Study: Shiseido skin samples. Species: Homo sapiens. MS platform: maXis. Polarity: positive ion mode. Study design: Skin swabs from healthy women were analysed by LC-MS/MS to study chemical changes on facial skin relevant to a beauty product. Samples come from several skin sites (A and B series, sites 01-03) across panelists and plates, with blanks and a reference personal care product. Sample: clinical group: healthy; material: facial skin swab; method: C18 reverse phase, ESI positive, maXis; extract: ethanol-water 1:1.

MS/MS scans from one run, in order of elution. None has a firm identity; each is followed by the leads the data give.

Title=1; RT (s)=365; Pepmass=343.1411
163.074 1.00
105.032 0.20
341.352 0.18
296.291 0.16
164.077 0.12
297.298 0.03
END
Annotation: Tentative formulas, best first: C17H19N4O4+, score 0.13.

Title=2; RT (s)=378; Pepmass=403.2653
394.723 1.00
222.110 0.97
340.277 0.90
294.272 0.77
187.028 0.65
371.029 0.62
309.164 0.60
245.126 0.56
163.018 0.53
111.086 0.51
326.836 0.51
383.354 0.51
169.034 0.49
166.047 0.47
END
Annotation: Not annotated.

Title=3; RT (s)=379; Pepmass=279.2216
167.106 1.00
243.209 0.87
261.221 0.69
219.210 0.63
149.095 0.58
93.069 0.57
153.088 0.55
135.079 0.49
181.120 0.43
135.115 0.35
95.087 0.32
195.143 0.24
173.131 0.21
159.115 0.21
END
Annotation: Unassigned.

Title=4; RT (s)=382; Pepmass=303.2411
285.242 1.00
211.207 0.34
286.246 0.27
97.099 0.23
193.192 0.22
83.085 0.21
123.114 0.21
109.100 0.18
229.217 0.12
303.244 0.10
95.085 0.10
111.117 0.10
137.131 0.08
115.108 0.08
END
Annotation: Small ions: 111.117 C8H15+, 83.085 C6H11+.

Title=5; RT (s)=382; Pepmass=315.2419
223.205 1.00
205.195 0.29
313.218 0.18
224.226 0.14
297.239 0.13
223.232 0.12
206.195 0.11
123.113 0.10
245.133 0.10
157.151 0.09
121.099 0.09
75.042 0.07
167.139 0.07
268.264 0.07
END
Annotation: Tentative formulas, best first: C20H31N2O+, score 0.29.

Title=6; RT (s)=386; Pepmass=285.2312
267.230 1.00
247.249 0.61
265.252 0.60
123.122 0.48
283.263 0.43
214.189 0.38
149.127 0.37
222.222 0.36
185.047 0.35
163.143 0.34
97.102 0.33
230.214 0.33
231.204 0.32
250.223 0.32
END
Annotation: Small ions: 97.102 C7H13+.

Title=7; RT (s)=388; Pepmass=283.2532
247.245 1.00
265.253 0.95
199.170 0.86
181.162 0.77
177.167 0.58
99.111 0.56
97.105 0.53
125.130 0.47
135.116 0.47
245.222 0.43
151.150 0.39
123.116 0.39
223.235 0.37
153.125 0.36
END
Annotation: Unassigned.

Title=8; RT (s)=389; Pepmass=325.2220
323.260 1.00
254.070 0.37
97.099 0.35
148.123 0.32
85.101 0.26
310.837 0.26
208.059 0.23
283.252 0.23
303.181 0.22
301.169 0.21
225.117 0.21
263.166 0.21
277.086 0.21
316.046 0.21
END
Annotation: Small ions: 97.099 C7H13+, 85.101 C6H13+.

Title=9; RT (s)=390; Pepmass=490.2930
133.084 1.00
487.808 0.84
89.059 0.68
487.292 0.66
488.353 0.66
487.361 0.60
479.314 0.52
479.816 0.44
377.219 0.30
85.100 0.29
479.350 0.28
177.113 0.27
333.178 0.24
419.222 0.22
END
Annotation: Small ions: 89.059 C4H9O2+, 85.100 C6H13+. Commonly read as 89.059 (polyethylene glycol unit), though other structures fit.

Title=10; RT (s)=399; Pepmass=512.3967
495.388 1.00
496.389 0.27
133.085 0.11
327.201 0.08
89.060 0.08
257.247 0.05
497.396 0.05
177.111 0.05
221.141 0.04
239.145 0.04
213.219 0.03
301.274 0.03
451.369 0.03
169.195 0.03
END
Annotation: Small ions: 89.060 C4H9O2+. Tentative formulas, best first: C29H54NO6+, score 0.20.

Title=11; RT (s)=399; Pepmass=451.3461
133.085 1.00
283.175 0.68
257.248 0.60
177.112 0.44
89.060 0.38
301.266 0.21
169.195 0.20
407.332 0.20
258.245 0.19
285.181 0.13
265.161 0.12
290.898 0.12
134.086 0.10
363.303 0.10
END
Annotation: Small ions: 169.195 C12H25+, 89.060 C4H9O2+. Commonly read as 89.060 (polyethylene glycol unit), though other structures fit.

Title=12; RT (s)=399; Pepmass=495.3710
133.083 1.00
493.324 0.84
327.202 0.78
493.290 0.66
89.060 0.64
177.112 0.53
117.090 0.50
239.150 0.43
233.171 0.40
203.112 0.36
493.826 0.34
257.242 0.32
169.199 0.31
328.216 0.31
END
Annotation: Small ions: 89.060 C4H9O2+. Commonly read as 89.060 (polyethylene glycol unit), though other structures fit.

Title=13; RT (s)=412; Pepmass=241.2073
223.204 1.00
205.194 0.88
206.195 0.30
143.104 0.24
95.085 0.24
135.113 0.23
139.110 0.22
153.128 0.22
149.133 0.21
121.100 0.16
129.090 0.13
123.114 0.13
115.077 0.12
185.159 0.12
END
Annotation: No confident match or formula.

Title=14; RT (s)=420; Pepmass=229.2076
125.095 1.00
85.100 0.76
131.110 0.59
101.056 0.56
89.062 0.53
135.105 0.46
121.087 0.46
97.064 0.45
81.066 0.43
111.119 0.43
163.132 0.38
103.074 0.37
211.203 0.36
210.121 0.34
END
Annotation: No confident match or formula.

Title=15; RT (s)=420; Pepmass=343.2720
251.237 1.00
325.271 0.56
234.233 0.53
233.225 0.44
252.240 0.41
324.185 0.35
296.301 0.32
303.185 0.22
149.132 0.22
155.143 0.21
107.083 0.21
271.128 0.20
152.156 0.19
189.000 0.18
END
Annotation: No confident match or formula.

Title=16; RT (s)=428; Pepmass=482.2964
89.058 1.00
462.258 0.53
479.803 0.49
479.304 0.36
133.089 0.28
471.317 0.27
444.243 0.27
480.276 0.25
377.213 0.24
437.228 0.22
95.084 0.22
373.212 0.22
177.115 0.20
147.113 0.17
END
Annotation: Small ions: 89.058 C4H9O2+. Commonly read as 89.058 (polyethylene glycol unit), though other structures fit.

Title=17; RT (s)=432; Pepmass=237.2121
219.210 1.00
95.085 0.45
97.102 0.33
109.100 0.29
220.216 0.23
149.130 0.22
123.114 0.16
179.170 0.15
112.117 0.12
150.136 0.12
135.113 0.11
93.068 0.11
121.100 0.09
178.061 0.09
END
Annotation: No annotation.

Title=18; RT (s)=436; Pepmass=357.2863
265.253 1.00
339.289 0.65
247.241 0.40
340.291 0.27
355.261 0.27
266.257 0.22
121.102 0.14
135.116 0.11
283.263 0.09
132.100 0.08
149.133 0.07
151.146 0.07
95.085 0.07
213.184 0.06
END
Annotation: Small ions: 121.102 C9H13+.

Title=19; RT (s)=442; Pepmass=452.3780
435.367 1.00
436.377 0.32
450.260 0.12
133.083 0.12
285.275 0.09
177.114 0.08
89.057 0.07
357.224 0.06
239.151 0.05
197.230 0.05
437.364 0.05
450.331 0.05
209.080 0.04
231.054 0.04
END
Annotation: Tentative formulas, best first: C27H50NO4+, score 0.11.

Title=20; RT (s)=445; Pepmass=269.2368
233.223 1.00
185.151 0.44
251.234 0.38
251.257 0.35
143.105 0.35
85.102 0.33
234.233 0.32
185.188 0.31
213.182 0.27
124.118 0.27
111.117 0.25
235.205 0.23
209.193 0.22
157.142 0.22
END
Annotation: No annotation.

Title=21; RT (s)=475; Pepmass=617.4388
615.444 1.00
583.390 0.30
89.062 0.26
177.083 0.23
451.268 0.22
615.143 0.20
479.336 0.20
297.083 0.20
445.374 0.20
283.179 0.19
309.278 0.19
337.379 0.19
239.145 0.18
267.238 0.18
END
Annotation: Small ions: 89.062 C4H9O2+. Commonly read as 89.062 (polyethylene glycol unit), though other structures fit.

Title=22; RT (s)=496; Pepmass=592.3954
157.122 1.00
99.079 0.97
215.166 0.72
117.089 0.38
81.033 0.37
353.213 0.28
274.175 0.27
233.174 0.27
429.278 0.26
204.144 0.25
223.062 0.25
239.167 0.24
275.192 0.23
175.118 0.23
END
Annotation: Unknown.

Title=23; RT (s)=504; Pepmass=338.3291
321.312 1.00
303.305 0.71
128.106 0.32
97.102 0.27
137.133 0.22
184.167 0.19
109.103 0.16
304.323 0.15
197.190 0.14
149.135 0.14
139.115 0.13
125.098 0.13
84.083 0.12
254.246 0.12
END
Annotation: Small ions: 125.098 C8H13O+, 109.103 C8H13+, 97.102 C7H13+, 84.083 C5H10N+.

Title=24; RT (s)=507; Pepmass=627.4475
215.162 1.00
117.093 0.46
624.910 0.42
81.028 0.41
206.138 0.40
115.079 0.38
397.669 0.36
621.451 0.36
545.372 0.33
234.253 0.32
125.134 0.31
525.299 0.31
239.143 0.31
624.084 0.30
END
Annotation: Small ions: 125.134 C9H17+, 117.093 C6H13O2+.

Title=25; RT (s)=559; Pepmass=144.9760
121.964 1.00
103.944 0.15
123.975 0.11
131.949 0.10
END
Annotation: Reads as inorganic or metal-containing ion. A better scan would help confirm this. Confidence 0.74.

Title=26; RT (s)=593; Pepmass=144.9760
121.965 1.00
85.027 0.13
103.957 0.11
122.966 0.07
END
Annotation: Reads as inorganic or metal-containing ion. A better scan would help confirm this. Confidence 0.77.

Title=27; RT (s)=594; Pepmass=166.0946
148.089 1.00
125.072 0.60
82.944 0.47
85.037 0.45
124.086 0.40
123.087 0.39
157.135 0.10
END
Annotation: Losses from the precursor: HNCO to 123.087.

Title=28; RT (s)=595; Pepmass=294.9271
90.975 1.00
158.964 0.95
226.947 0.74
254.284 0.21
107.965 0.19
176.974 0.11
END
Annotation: Reads as inorganic or metal-containing ion. Confidence 0.80.
